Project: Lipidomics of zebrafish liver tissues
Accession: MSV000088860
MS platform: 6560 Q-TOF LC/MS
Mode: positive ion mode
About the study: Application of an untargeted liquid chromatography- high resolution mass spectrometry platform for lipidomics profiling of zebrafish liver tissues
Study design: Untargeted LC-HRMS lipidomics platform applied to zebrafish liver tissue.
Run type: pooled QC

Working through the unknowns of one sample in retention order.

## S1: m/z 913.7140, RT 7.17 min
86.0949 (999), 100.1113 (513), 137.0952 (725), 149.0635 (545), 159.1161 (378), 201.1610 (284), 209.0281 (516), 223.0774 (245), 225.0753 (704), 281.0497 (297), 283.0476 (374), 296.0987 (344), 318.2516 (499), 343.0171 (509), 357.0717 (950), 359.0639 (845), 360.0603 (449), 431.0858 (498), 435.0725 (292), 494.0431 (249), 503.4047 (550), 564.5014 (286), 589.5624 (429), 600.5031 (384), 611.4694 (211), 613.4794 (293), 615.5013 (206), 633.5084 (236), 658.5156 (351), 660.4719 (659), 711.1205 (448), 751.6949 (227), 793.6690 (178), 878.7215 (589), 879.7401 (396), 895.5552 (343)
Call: Low-mass fragments fit 159.1161 C12H15+, 100.1113 C6H14N+.

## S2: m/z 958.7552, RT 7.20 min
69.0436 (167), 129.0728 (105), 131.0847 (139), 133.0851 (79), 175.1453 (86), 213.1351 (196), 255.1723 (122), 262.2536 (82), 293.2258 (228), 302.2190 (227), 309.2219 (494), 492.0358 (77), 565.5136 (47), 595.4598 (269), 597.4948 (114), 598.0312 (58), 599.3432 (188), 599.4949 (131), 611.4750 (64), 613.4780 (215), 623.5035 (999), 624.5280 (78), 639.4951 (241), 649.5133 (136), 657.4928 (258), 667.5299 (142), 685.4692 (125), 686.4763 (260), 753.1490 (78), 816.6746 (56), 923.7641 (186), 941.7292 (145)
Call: Low-mass fragments fit 131.0847 C10H11+, 69.0436 C3H5N2+.

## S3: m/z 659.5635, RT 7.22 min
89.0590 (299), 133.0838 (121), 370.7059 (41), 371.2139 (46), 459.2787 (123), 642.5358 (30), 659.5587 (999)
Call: Best ion formula, uncertain: C40H76NaO5+. This ion alone may not settle the call.

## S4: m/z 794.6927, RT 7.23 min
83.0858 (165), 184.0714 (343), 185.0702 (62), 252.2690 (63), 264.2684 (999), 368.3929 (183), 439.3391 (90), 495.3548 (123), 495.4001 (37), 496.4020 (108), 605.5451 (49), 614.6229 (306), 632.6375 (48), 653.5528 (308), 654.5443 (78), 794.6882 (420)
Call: Precursor loses C6H12O6 to 614.6229. Low-mass fragments fit 83.0858 C6H11+.

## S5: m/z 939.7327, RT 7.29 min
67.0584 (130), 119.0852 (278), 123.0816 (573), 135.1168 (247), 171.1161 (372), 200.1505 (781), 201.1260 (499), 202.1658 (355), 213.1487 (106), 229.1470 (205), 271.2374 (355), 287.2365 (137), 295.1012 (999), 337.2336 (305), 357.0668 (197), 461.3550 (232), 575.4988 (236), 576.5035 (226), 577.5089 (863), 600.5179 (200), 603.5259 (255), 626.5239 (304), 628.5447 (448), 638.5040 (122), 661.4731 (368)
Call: Low-mass fragments fit 171.1161 C13H15+, 135.1168 C10H15+, 119.0852 C9H11+.

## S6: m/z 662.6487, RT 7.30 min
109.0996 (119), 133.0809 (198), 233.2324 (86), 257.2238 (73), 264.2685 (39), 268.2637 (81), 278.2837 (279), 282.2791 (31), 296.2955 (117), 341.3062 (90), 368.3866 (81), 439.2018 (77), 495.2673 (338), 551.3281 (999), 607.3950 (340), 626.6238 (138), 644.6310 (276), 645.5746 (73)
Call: Composition C43H84NO3+; not identified further. Some main peaks are unassigned, so the spectrum may be mixed.

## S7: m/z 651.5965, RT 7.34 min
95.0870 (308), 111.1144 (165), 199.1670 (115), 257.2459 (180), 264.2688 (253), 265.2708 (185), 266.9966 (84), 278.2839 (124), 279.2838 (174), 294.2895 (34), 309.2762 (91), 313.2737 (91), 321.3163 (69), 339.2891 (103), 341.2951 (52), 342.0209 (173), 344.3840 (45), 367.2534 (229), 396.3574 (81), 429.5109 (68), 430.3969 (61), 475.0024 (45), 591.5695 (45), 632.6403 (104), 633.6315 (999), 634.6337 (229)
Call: Best ion formula, uncertain: C41H79O5+. Some main peaks are unassigned, so the spectrum may be mixed.

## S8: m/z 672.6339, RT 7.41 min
60.0453 (176, C2H6NO+), 71.0863 (131, C5H11+), 89.0576 (125), 133.0854 (377), 226.0722 (69), 242.2569 (203), 250.2528 (112, C17H32N+), 278.2873 (53), 296.2928 (108, C19H38NO+), 416.2550 (139), 672.6276 (999, C42H83NNaO3+ (precursor))
Call: A weak lead: Cer 42:1;O2, C42H83NO3, [M+Na]+. This ion alone may not settle the call.

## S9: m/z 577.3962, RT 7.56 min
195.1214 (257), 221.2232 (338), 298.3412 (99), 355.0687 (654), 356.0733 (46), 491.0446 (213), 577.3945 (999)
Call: Best ion formula, uncertain: C28H58NaO10+. This ion alone may not settle the call.

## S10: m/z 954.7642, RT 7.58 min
91.0528 (64), 125.0949 (192, C8H13O+), 200.1493 (126), 357.0701 (114), 430.0884 (306), 435.3413 (107), 599.4708 (99, C41H61NO2+•), 603.4199 (50), 622.4855 (160, C40H64NO4+), 635.5062 (602), 635.5749 (122, C44H75O2+), 728.6220 (70, C46H82NO5+), 895.7625 (84), 937.7228 (207, C62H97O6+ (NH3 lost)), 954.7578 (999, C62H100NO6+ (precursor))
Call: Best ion formula, uncertain: C62H100NO6+.

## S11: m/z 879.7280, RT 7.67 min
95.0857 (114, C7H11+), 109.1004 (145, C8H13+), 123.1181 (159), 133.0966 (119), 137.1327 (121, C10H17+), 147.1201 (71), 149.0949 (179, C10H13O+), 149.1338 (101), 151.1485 (106, C11H19+), 154.0625 (124, C8H10O3+•), 197.0803 (999, C10H13O4+), 203.1765 (86), 209.1162 (140, C12H17O3+), 217.1905 (202), 249.1152 (103), 263.1273 (100, C15H19O4+), 271.2430 (211, C20H31+), 275.1663 (129), 311.2745 (109, C23H35+), 313.1820 (75), 331.1913 (81, C20H27O4+), 341.3201 (95, C25H41+), 402.9760 (85), 427.2912 (80), 451.4263 (210), 455.3073 (91), 490.0655 (96), 493.3327 (99, C32H45O4+), 509.3513 (118), 521.3657 (143), 561.4860 (121), 575.4988 (82), 585.4841 (74), 659.4984 (95), 781.6027 (102), 863.6902 (138, C57H92NaO4+ (CH4 lost))
Call: Best ion formula, uncertain: C58H96NaO4+. This ion alone may not settle the call.

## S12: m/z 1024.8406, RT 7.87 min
67.0547 (384, C5H7+), 679.5609 (93, C45H75O4+), 705.5910 (134, C43H79NO6+•), 723.5303 (171, C49H71O4+), 1024.8308 (999, C67H110NO6+ (precursor))
Call: Best ion formula, uncertain: C67H110NO6+. Likely class: Glycerolipids.

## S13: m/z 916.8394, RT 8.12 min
107.0821 (122), 263.2374 (201, C18H31O+), 373.0985 (64), 561.4870 (71, C36H65O4+), 577.5079 (115, C36H67NO4+•), 589.5160 (276, C38H69O4+), 603.5339 (106, C39H71O4+), 604.0717 (37), 605.5452 (47), 617.5451 (581), 619.5631 (170, C40H75O4+), 621.5517 (54), 629.5494 (67, C41H73O4+), 635.5222 (82, C39H71O6+), 639.5223 (83), 643.5723 (168), 657.5842 (88, C43H77O4+), 898.8874 (351), 899.8044 (176, C58H107O6+ (NH3 lost)), 916.8301 (999, C58H110NO6+ (precursor))
Call: Composition C58H110NO6+; not identified further.

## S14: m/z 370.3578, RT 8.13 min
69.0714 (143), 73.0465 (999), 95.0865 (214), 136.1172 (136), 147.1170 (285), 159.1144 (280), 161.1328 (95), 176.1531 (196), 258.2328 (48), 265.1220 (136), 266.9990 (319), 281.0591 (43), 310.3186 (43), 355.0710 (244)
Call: Low-mass fragments fit 161.1328 C12H17+, 147.1170 C11H15+, 95.0865 C7H11+.

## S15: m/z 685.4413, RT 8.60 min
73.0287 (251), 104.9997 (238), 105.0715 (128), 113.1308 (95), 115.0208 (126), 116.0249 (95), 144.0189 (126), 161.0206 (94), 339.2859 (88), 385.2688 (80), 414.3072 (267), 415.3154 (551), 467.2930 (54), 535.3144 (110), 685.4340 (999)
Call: Best ion formula, uncertain: C42H63NaO4P+. This ion alone may not settle the call.
